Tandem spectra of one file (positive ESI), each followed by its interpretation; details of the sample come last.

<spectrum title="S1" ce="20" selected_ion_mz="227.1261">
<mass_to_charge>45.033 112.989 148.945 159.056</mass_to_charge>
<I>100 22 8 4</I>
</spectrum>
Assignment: Best ion formula, uncertain: C12H19O4+. tR 1674 s.
Possible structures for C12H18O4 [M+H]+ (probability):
Dibutyl squarate, CCCCOc1c(OCCCC)c(=O)c1=O (0.30)
other (0.70)
Peak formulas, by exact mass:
45.033 C2H5O+ (C10H14O3 lost)

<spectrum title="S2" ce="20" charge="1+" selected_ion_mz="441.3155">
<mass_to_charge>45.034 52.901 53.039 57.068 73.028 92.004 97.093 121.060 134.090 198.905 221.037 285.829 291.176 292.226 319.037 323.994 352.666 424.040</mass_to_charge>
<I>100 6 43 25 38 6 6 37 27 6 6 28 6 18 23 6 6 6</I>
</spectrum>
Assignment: Fragments with one fitting formula: 73.028 C3H5O2+, 53.039 C4H5+, 45.034 C2H5O+. tR 1673 s.

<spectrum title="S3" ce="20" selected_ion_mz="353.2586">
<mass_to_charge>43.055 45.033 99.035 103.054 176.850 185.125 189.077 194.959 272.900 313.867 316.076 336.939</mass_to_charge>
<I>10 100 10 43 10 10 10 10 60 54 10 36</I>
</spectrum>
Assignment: Fragments with one fitting formula: 45.033 C2H5O+, 43.055 C3H7+. tR 1673 s.

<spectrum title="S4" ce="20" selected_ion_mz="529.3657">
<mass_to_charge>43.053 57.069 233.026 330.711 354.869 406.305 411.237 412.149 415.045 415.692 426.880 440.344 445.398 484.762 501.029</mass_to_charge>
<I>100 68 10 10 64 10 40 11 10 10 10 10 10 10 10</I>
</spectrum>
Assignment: Fragments with one fitting formula: 57.069 C4H9+, 43.053 C3H7+. tR 1675 s.

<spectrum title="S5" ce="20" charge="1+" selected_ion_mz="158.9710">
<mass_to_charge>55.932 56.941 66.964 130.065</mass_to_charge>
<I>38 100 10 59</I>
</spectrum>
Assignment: Likely inorganic or metal-containing ion. tR 1676 s.

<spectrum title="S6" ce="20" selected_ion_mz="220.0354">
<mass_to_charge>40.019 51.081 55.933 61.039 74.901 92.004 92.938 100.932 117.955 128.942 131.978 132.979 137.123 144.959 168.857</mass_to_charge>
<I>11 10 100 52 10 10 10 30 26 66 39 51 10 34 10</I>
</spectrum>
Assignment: Likely inorganic or metal-containing ion. tR 1674 s.

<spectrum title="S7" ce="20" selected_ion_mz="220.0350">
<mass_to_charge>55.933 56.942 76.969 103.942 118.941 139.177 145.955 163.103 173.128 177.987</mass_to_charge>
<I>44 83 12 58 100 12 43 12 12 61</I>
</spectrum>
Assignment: Likely inorganic or metal-containing ion. tR 1676 s.

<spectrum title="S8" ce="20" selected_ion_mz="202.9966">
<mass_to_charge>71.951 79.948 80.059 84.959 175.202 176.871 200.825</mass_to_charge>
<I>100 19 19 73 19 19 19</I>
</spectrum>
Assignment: Likely inorganic or metal-containing ion. tR 1675 s.

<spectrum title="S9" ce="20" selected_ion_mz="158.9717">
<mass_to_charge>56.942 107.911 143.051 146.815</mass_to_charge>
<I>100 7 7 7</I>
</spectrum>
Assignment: Likely inorganic or metal-containing ion. tR 1675 s.

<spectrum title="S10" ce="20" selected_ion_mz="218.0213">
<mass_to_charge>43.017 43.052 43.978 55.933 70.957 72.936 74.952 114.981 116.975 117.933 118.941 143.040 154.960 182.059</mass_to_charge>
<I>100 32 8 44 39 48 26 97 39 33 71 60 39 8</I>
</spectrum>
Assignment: Likely inorganic or metal-containing ion. tR 1673 s.

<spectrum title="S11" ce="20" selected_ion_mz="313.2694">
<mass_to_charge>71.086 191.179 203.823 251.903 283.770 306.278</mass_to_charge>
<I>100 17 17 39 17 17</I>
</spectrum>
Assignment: Best ion formula, uncertain: C19H37O3+. A better scan would help confirm this. Some main peaks are unassigned, so the spectrum may be mixed. tR 1676 s.

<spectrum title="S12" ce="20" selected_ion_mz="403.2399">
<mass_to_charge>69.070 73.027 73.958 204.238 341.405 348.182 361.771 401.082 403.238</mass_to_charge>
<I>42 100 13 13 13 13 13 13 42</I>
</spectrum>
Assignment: Fragments with one fitting formula: 73.027 C3H5O2+, 69.070 C5H9+. tR 1676 s.

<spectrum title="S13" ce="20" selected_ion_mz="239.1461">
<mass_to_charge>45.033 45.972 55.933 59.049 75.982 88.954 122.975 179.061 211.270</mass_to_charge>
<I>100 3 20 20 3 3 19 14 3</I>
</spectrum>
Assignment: [M+H]+ of C10H22O6; best candidate, uncertain: pentaethylene glycol, OCCOCCOCCOCCOCCO. A better scan would help confirm this. tR 1673 s.
Possible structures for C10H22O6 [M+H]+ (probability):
pentaethylene glycol, OCCOCCOCCOCCOCCO (0.59)
other (0.41)
Peak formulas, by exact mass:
59.049 C3H7O+ (C7H16O5 lost)
45.033 C2H5O+ (C8H18O5 lost)

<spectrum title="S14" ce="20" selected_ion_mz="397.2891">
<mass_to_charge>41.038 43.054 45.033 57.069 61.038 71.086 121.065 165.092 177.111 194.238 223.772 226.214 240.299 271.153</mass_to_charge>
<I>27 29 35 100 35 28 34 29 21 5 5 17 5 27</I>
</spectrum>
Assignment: Fragments with one fitting formula: 71.086 C5H11+, 57.069 C4H9+, 45.033 C2H5O+, 43.054 C3H7+, 41.038 C3H5+. tR 1675 s.

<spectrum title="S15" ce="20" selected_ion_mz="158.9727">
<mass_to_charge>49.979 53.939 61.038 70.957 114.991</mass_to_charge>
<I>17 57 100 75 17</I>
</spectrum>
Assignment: Likely inorganic or metal-containing ion. A better scan would help confirm this. tR 1675 s.

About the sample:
Sample origin: Homo sapiens
Instrument: Bruker TIMS tof MS
This injection: material: urine; extract: untreated raw urine; factor: Metabolite peak Area; chromatography: Reversed phase; Bruker Intensity Solo 1.8 C18-2 (2.1 × 100 mm 1.8 μm 90 Å); sample source: Urine
Project: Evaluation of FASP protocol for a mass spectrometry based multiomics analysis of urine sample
